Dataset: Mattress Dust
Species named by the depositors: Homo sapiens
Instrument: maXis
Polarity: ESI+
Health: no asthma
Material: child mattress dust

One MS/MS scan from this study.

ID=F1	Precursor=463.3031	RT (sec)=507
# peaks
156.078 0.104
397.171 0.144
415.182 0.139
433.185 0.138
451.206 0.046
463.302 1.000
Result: Ion formula probably C25H44NaO6+. Another ion of the same compound would help confirm this.
